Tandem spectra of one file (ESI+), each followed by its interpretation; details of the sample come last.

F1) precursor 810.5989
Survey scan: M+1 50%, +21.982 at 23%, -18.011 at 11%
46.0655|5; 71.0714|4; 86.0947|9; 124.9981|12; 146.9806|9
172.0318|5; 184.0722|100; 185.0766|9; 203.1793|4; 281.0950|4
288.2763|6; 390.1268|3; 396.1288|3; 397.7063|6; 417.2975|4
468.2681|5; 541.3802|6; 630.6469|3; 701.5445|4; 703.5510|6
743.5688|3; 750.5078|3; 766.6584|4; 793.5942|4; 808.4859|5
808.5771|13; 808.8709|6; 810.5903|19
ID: Tentatively the lipid PC 38:4 (C46H84NO8P, [M+H]+). This scan alone may not settle the call. (p = 0.69). Elutes at 1235 s. Energy setting: 20.
Peak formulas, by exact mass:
- 46.0655 C2H8N+
- 184.0722 C5H15NO4P+
- 810.5903 C46H85NO8P+ precursor

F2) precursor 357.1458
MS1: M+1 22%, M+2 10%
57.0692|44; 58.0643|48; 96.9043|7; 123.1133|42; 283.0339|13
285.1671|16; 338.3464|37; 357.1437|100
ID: By mass alone: 58.0643 C3H8N+, 57.0692 C4H9+. Elutes at 1240 s. Energy setting: 20.

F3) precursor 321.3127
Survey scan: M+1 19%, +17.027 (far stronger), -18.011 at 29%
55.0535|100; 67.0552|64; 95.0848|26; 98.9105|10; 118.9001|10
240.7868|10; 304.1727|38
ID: By mass alone: 95.0848 C7H11+, 55.0535 C4H7+. Elutes at 1242 s. Energy setting: 20.

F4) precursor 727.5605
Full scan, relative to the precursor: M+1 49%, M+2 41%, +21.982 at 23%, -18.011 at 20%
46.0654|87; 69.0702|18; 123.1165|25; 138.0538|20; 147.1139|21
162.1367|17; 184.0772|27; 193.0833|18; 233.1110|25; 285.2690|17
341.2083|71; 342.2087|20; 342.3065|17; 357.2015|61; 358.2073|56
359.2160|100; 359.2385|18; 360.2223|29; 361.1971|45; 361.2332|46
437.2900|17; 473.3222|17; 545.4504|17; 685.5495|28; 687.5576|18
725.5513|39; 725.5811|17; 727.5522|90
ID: Losses from the precursor: C2H2O to 685.5495. By mass alone: 123.1165 C9H15+, 69.0702 C5H9+, 46.0654 C2H8N+. Elutes at 1246 s. Energy setting: 20.

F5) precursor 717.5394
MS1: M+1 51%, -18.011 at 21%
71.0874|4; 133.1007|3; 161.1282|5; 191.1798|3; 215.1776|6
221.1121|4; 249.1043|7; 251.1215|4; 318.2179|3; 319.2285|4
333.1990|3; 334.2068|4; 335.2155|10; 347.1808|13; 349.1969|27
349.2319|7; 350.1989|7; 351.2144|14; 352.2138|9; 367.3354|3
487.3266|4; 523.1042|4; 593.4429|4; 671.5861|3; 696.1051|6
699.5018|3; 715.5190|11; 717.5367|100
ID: By mass alone: 161.1282 C7H17N2O2+, 133.1007 C10H13+. Elutes at 1246 s. Energy setting: 20.

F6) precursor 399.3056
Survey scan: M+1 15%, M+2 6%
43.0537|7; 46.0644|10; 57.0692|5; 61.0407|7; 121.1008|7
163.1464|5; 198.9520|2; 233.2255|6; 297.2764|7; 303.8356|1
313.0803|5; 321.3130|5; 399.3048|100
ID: By mass alone: 121.1008 C9H13+, 57.0692 C4H9+, 46.0644 C2H8N+, 43.0537 C3H7+. Elutes at 1253 s. Energy setting: 20.

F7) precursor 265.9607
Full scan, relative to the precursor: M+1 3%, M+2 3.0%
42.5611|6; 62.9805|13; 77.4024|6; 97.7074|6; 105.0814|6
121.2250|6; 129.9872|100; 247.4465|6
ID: Reads as inorganic or metal-containing ion. This scan alone may not settle the call. (p = 0.78). Elutes at 1259 s. Energy setting: 20.

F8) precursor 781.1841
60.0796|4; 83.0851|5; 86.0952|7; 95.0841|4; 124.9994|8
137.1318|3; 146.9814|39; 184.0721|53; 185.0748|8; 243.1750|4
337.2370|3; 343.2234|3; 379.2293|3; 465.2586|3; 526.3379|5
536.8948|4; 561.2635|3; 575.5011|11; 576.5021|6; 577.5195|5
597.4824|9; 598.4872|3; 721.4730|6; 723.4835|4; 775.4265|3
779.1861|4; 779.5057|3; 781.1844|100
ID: By mass alone: 137.1318 C10H17+, 83.0851 C6H11+. The spectrum may be mixed. Elutes at 1261 s. Energy setting: 20.

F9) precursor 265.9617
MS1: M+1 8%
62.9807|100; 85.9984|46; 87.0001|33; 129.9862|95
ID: Reads as inorganic or metal-containing ion. (p = 0.80). Elutes at 1262 s. Energy setting: 20.

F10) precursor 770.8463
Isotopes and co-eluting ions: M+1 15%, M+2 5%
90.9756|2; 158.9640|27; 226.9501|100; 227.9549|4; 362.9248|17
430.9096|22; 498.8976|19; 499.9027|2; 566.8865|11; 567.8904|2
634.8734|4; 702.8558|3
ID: Probably not a sample metabolite as such: salt cluster ion, C11H7O18F6Na10+. (p = 0.90). Elutes at 1266 s. Energy setting: 20.

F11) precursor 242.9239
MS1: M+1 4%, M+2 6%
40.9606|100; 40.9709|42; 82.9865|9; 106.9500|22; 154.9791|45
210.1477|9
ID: Reads as inorganic or metal-containing ion. (p = 0.65). Elutes at 1266 s. Energy setting: 20.

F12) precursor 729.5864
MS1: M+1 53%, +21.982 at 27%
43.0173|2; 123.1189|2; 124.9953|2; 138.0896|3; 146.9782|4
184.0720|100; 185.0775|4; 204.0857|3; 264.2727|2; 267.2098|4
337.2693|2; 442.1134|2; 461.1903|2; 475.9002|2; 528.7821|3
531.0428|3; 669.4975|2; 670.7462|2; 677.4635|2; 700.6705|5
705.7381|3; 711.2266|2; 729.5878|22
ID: Lipid SM 36:2;O2 (C41H81N2O6P, [M+H]+); chains and positions are not fixed. This scan alone may not settle the call. (p = 0.93). Elutes at 1268 s. Energy setting: 20.
Peak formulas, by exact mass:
- 184.0720 C5H15NO4P+
- 729.5878 C41H82N2O6P+ precursor

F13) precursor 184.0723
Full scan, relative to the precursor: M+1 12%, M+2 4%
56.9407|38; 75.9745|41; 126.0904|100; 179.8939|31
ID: The ion is C5H15NO4P+. Possibly formed in the source. Some main peaks are unassigned, so the spectrum may be mixed. Elutes at 1269 s. Energy setting: 20.

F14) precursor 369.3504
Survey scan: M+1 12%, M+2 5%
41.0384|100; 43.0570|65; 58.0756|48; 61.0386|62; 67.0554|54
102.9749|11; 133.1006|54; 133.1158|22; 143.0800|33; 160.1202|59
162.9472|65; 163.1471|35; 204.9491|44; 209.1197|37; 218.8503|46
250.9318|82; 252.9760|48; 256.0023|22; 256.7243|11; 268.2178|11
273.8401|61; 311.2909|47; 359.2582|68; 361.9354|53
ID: By mass alone: 163.1471 C12H19+, 133.1006 C10H13+, 41.0384 C3H5+. Elutes at 1270 s. Energy setting: 20.

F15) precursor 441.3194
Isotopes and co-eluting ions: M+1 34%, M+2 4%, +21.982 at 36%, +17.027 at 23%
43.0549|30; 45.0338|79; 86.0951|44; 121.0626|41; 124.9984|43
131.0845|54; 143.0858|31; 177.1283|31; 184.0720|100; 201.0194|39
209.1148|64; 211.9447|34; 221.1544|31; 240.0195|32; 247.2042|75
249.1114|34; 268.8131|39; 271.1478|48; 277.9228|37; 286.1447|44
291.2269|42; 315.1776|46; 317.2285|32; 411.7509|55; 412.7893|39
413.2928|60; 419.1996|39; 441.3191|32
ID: By mass alone: 131.0845 C10H11+, 45.0338 C2H5O+. Elutes at 1270 s. Energy setting: 20.

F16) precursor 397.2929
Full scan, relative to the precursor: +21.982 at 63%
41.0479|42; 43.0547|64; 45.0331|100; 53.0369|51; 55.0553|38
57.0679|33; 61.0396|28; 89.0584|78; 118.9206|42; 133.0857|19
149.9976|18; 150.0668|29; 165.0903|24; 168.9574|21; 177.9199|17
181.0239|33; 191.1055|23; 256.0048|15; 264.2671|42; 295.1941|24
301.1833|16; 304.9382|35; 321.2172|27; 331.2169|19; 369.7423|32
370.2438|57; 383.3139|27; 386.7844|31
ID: Tentative composition C23H41O5+. Some main peaks are unassigned, so the spectrum may be mixed. Elutes at 1271 s. Energy setting: 20.

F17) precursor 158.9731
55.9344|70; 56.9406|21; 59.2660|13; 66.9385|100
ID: Reads as inorganic or metal-containing ion. This scan alone may not settle the call. (p = 0.78). Elutes at 1274 s. Energy setting: 20.

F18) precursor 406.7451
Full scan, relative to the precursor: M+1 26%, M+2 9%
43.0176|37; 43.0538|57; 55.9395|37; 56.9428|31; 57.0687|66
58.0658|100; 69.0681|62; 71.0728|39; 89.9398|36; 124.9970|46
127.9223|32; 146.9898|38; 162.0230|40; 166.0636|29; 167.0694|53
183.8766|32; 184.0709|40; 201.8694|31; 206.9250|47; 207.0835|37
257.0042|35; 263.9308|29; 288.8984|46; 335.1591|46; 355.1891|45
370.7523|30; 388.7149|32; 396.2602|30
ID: By mass alone: 43.0538 C3H7+, 43.0176 C2H3O+. Elutes at 1275 s. Energy setting: 20.

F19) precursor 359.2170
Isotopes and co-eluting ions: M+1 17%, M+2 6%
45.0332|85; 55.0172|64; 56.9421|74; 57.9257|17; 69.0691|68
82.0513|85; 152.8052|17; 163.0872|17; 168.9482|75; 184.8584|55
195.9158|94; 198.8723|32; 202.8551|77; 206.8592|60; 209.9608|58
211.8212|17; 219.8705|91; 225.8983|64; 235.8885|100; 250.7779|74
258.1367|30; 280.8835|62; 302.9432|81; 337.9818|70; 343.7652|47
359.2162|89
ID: By mass alone: 69.0691 C5H9+, 55.0172 C3H3O+, 45.0332 C2H5O+. Elutes at 1276 s. Energy setting: 20.

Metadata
Sample origin: Homo sapiens
Mass spectrometer: Bruker TIMS tof MS
Preparation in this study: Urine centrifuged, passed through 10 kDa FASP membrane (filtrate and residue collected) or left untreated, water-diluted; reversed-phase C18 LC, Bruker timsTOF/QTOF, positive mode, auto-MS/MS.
Material: urine
Extract: FASP residue (concentrate)
This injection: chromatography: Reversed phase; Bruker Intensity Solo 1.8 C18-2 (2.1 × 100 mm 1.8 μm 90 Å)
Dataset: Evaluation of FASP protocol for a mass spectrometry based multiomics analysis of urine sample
